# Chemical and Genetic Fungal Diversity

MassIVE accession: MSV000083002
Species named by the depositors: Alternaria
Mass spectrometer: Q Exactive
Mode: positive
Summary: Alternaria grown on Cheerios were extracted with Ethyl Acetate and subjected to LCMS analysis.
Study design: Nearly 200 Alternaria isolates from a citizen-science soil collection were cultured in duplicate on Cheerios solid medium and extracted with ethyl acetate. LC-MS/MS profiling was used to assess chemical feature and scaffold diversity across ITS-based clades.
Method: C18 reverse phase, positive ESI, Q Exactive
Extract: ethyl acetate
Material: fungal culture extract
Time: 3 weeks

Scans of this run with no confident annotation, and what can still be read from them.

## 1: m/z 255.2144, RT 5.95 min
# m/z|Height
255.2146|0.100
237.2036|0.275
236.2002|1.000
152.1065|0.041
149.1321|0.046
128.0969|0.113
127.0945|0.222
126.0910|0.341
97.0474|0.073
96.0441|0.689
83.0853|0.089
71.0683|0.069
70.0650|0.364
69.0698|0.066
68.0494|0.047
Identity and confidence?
Best ion formula, uncertain: C15H28NO2+. The selected precursor is its M+1 isotope peak.

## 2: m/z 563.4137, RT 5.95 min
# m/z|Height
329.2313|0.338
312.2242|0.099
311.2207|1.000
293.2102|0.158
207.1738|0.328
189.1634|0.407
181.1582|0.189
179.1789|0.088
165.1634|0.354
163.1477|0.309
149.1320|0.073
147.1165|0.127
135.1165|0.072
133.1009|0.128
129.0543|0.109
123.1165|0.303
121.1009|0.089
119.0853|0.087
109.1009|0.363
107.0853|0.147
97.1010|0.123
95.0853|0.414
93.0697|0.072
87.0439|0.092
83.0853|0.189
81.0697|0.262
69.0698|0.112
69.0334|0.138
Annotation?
Best ion formula, uncertain: C30H59O9+. This ion alone may not settle the call.
Fragment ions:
  329.2313 = C18H33O5+
  293.2102 = C18H29O3+
  207.1738 = C14H23O+
  189.1634 = C14H21+
  181.1582 = C12H21O+
  179.1789 = C13H23+
  165.1634 = C12H21+
  163.1477 = C12H19+
  149.1320 = C11H17+
  147.1165 = C11H15+
  135.1165 = C10H15+
  133.1009 = C10H13+
  129.0543 = C6H9O3+
  123.1165 = C9H15+
  121.1009 = C9H13+
  119.0853 = C9H11+
  109.1009 = C8H13+
  107.0853 = C8H11+
  97.1010 = C7H13+
  95.0853 = C7H11+
  93.0697 = C7H9+
  87.0439 = C4H7O2+
  83.0853 = C6H11+
  81.0697 = C6H9+
  69.0698 = C5H9+
  69.0334 = C4H5O+

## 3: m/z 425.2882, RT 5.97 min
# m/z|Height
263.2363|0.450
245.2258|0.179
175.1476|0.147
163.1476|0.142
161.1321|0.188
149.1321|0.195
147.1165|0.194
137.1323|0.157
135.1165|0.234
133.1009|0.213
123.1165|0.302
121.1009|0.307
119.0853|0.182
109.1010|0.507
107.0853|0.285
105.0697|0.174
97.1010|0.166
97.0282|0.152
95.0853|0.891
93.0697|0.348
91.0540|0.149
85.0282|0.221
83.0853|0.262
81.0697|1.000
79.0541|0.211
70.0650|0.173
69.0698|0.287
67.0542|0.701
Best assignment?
Precursor loses C6H10O5 to 263.2363, C6H12O6 to 245.2258. Low-mass fragments fit 163.1476 C12H19+, 161.1321 C12H17+, 149.1321 C11H17+, 147.1165 C11H15+, 137.1323 C10H17+, 135.1165 C10H15+, 133.1009 C10H13+, 123.1165 C9H15+, 121.1009 C9H13+, 119.0853 C9H11+, 109.1010 C8H13+, 107.0853 C8H11+, 105.0697 C8H9+, 97.1010 C7H13+, 97.0282 C5H5O2+, 95.0853 C7H11+, 93.0697 C7H9+, 91.0540 C7H7+, 85.0282 C4H5O2+, 83.0853 C6H11+, 81.0697 C6H9+, 79.0541 C6H7+, 70.0650 C4H8N+, 69.0698 C5H9+, 67.0542 C5H7+. No confident formula. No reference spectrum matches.

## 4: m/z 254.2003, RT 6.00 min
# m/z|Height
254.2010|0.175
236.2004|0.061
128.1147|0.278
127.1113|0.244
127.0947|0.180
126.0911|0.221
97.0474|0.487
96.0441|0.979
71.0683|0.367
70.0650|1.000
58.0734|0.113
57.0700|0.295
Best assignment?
No confident formula. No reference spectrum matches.

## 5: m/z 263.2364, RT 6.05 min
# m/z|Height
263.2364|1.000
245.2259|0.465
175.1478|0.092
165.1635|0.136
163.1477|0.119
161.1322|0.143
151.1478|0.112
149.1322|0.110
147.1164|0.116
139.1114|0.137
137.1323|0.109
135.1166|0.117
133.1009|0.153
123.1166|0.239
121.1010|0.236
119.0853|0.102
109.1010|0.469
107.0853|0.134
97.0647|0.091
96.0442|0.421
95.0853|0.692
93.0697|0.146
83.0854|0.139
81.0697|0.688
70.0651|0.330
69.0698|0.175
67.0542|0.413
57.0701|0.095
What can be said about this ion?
Precursor loses H2O to 245.2259. Low-mass fragments fit 165.1635 C12H21+, 163.1477 C12H19+, 161.1322 C12H17+, 151.1478 C11H19+, 149.1322 C11H17+, 147.1164 C11H15+, 139.1114 C9H15O+, 137.1323 C10H17+, 135.1166 C10H15+, 133.1009 C10H13+, 123.1166 C9H15+, 121.1010 C9H13+, 119.0853 C9H11+, 109.1010 C8H13+, 107.0853 C8H11+, 97.0647 C6H9O+, 95.0853 C7H11+, 93.0697 C7H9+, 83.0854 C6H11+, 81.0697 C6H9+, 69.0698 C5H9+, 67.0542 C5H7+, 57.0701 C4H9+. No confident formula. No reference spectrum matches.

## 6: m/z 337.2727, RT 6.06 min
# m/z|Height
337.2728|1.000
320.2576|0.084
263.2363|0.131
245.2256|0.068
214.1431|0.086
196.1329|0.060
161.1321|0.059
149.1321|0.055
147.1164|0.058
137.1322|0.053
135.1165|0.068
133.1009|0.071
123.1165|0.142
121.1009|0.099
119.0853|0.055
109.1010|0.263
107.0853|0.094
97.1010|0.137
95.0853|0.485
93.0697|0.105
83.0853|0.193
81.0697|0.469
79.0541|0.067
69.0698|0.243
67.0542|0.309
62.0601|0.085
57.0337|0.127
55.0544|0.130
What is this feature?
Tentatively the lipid MG 18:2 (C21H38O4, [M+H-H2O]+).
Fragment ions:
  337.2728 = precursor
  263.2363 = C18H31O+ loss of C3H6O2
  245.2256 = C18H29+ loss of C3H8O3
  161.1321 = C12H17+
  149.1321 = C11H17+
  147.1164 = C11H15+
  137.1322 = C10H17+
  135.1165 = C10H15+
  133.1009 = C10H13+
  123.1165 = C9H15+
  121.1009 = C9H13+
  119.0853 = C9H11+
  109.1010 = C8H13+
  107.0853 = C8H11+
  97.1010 = C7H13+
  95.0853 = C7H11+
  93.0697 = C7H9+
  83.0853 = C6H11+
  81.0697 = C6H9+
  79.0541 = C6H7+
  69.0698 = C5H9+
  67.0542 = C5H7+
  57.0337 = C3H5O+
  55.0544 = C4H7+

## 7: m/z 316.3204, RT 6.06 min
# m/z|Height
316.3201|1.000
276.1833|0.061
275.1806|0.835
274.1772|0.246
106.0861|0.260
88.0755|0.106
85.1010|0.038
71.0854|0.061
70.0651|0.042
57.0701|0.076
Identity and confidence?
Best ion formula, uncertain: C19H42NO2+.

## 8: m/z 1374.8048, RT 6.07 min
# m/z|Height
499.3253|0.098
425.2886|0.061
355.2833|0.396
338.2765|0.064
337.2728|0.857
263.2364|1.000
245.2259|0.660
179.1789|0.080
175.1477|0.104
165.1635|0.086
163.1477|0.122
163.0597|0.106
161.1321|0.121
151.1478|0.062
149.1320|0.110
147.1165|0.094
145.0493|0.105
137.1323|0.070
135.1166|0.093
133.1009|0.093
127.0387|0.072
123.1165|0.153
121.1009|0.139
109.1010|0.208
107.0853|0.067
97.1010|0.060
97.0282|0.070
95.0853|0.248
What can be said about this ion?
Low-mass fragments fit 165.1635 C12H21+, 163.1477 C12H19+, 163.0597 C6H11O5+, 161.1321 C12H17+, 151.1478 C11H19+, 149.1320 C11H17+, 147.1165 C11H15+, 145.0493 C6H9O4+, 137.1323 C10H17+, 135.1166 C10H15+, 133.1009 C10H13+, 127.0387 C6H7O3+, 123.1165 C9H15+, 121.1009 C9H13+, 109.1010 C8H13+, 107.0853 C8H11+, 97.1010 C7H13+, 97.0282 C5H5O2+, 95.0853 C7H11+. No confident formula. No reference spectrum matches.

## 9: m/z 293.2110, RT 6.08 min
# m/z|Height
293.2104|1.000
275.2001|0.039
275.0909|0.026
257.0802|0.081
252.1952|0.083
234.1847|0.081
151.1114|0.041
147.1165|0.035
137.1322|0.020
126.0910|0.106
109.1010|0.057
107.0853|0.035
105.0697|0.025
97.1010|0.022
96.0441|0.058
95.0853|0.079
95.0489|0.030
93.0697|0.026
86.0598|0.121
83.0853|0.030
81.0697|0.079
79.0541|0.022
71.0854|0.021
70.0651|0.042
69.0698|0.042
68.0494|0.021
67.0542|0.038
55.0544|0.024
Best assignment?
Precursor loses H2O to 275.2001. Low-mass fragments fit 151.1114 C10H15O+, 147.1165 C11H15+, 137.1322 C10H17+, 109.1010 C8H13+, 107.0853 C8H11+, 105.0697 C8H9+, 97.1010 C7H13+, 95.0853 C7H11+, 95.0489 C6H7O+, 93.0697 C7H9+, 86.0598 C4H8NO+, 83.0853 C6H11+, 81.0697 C6H9+, 79.0541 C6H7+, 71.0854 C5H11+, 70.0651 C4H8N+, 69.0698 C5H9+, 68.0494 C4H6N+, 67.0542 C5H7+, 55.0544 C4H7+. No confident formula. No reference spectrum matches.

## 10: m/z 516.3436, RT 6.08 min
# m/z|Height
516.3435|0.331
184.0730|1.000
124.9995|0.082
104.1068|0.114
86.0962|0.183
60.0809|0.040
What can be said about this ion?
Best ion formula, uncertain: C27H51NO6P+.
Fragment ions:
  516.3435 = precursor
  184.0730 = C5H15NO4P+
  124.9995 = C2H6O4P+
  104.1068 = C5H14NO+
  86.0962 = C5H12N+
  60.0809 = C3H10N+
Structure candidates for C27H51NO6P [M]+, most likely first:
  0.18 CIML B, CC1CCCCCCCCCCCCCC=CC(OP(=O)(O)OCC[N+](C)(C)C)C=CC=C(O)O1
  0.82 something else

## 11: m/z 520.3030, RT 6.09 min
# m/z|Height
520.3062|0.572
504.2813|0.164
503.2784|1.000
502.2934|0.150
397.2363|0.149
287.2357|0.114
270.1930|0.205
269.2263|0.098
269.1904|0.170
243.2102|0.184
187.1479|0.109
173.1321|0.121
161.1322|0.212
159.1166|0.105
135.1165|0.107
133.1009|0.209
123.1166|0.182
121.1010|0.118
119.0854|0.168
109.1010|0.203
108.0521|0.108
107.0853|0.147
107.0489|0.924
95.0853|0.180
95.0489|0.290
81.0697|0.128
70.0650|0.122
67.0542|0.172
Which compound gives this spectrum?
Precursor loses H2O to 502.2934. Formula candidates: C32H42NO5+ (87% of fragment height). If C32H42NO5+: peaks explained: 503.2784 C32H39O5+, 502.2934 C32H40NO4+, 397.2363 C25H33O4+, 287.2357 C20H31O+, 269.2263 C20H29+, 243.2102 C18H27+, 187.1479 C14H19+, 173.1321 C13H17+, 161.1322 C12H17+, 159.1166 C12H15+, 135.1165 C10H15+, 133.1009 C10H13+, 123.1166 C9H15+, 121.1010 C9H13+, 119.0854 C9H11+, 109.1010 C8H13+, 107.0853 C8H11+, 107.0489 C7H7O+, 95.0853 C7H11+, 95.0489 C6H7O+, 81.0697 C6H9+, 70.0650 C4H8N+, 67.0542 C5H7+. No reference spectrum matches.

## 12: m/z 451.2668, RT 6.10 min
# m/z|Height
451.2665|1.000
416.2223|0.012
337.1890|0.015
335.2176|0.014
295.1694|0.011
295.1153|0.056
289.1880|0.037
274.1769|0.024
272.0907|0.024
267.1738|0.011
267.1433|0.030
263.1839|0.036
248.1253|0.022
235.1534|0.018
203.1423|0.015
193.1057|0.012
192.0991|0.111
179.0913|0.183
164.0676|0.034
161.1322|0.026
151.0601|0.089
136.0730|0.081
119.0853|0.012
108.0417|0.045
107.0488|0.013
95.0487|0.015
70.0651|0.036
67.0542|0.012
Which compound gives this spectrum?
Low-mass fragments fit 161.1322 C12H17+, 151.0601 C5H11O5+, 119.0853 C9H11+, 107.0488 C7H7O+, 95.0487 C6H7O+, 70.0651 C4H8N+, 67.0542 C5H7+. No confident formula. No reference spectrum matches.

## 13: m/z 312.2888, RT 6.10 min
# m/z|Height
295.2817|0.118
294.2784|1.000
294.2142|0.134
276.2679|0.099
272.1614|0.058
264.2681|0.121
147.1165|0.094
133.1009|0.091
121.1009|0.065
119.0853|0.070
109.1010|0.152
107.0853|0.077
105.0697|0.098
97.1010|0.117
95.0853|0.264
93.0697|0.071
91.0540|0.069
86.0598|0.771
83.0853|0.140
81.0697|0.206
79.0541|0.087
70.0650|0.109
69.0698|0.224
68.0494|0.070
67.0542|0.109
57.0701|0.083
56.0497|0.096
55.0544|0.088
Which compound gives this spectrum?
Tentatively the lipid SPB 19:2;O2 (C19H37NO2, [M+H]+).
Fragment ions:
  294.2784 = C19H36NO+ loss of H2O
  276.2679 = C19H34N+ loss of 2 H2O
  264.2681 = C18H34N+ loss of CH4O2
  147.1165 = C11H15+
  133.1009 = C10H13+
  121.1009 = C9H13+
  119.0853 = C9H11+
  109.1010 = C8H13+
  107.0853 = C8H11+
  105.0697 = C8H9+
  97.1010 = C7H13+
  95.0853 = C7H11+
  93.0697 = C7H9+
  91.0540 = C7H7+
  86.0598 = C4H8NO+
  83.0853 = C6H11+
  81.0697 = C6H9+
  79.0541 = C6H7+
  70.0650 = C4H8N+
  69.0698 = C5H9+
  68.0494 = C4H6N+
  67.0542 = C5H7+
  57.0701 = C4H9+
  56.0497 = C3H6N+
  55.0544 = C4H7+

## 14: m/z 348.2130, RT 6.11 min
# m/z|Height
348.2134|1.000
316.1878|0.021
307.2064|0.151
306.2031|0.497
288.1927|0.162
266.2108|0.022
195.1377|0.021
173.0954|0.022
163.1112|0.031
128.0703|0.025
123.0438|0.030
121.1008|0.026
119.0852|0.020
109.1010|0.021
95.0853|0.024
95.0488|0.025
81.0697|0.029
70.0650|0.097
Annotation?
Precursor loses C2H2O to 306.2031, C2H4O2 to 288.1927. Low-mass fragments fit 163.1112 C11H15O+, 128.0703 C6H10NO2+, 123.0438 C7H7O2+, 121.1008 C9H13+, 95.0488 C6H7O+, 81.0697 C6H9+, 70.0650 C4H8N+. No confident formula. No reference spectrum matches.

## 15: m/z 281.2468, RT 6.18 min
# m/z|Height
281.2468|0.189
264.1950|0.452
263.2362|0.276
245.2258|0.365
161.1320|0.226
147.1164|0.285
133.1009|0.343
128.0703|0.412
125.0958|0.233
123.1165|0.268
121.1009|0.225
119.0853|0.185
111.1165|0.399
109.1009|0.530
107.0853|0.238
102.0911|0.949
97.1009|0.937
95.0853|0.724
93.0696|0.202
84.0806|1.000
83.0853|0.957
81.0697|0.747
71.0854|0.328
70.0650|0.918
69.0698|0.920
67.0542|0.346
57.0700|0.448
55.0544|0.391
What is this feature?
Precursor loses H2O to 263.2362, 2 H2O to 245.2258. Low-mass fragments fit 125.0958 C8H13O+, 123.1165 C9H15+, 121.1009 C9H13+, 111.1165 C8H15+, 109.1009 C8H13+, 107.0853 C8H11+, 97.1009 C7H13+, 95.0853 C7H11+, 93.0696 C7H9+, 83.0853 C6H11+, 81.0697 C6H9+, 71.0854 C5H11+, 70.0650 C4H8N+, 69.0698 C5H9+, 67.0542 C5H7+, 57.0700 C4H9+, 55.0544 C4H7+. No confident formula. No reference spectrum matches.

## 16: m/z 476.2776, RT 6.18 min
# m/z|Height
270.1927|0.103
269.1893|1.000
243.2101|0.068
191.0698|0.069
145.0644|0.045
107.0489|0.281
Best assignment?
Best ion formula, uncertain: C30H38NO4+.
Fragment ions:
  269.1893 = C19H25O+
  243.2101 = C18H27+
  191.0698 = C11H11O3+
  145.0644 = C10H9O+
  107.0489 = C7H7O+

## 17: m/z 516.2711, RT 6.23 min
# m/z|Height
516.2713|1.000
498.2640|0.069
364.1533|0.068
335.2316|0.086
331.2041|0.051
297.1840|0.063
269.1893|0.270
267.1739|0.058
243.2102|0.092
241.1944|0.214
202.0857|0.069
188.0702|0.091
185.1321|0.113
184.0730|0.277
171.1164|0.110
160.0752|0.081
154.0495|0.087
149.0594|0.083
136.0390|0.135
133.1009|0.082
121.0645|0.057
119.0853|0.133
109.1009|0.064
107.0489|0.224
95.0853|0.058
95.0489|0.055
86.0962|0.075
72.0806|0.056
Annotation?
Low-mass fragments fit 171.1164 C13H15+, 154.0495 C7H8NO3+, 133.1009 C10H13+, 121.0645 C8H9O+, 119.0853 C9H11+, 109.1009 C8H13+, 107.0489 C7H7O+, 95.0853 C7H11+, 95.0489 C6H7O+, 86.0962 C5H12N+, 72.0806 C4H10N+. Formula candidates: C24H42N3O7S+ (96% of fragment height). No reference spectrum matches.

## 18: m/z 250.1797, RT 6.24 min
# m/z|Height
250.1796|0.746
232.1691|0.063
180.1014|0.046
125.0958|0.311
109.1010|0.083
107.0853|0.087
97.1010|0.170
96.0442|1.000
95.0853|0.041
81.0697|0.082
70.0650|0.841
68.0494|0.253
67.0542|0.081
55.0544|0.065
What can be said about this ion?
[M+H]+ of C15H23NO2; best candidate, uncertain: 1-(2,3-dihydro-1H-pyrrol-1-yl)-2-methyldec-8-ene-1,3-dione, CC=CCCCCC(=O)C(C)C(=O)N1C=CCC1.
Fragment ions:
  250.1796 = precursor
  232.1691 = C15H22NO+ loss of H2O
  180.1014 = C10H14NO2+ loss of C5H10
  125.0958 = C8H13O+
  109.1010 = C8H13+
  107.0853 = C8H11+
  97.1010 = C7H13+
  96.0442 = C5H6NO+
  95.0853 = C7H11+
  81.0697 = C6H9+
  70.0650 = C4H8N+
  68.0494 = C4H6N+
  67.0542 = C5H7+
  55.0544 = C4H7+
Structure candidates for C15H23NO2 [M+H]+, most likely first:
  0.51 1-(2,3-dihydro-1H-pyrrol-1-yl)-2-methyldec-8-ene-1,3-dione, CC=CCCCCC(=O)C(C)C(=O)N1C=CCC1
  0.49 something else

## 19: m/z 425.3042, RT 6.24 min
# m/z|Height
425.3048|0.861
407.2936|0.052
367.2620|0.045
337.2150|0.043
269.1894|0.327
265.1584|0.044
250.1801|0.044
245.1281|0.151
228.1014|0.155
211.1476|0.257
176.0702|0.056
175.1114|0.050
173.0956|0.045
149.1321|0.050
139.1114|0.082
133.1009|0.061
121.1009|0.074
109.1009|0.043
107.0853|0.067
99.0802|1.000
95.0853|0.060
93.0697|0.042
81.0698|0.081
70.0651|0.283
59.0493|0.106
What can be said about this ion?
Low-mass fragments fit 139.1114 C9H15O+, 133.1009 C10H13+, 121.1009 C9H13+, 107.0853 C8H11+, 99.0802 C6H11O+, 95.0853 C7H11+, 81.0698 C6H9+, 70.0651 C4H8N+, 59.0493 C3H7O+. No confident formula. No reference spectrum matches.
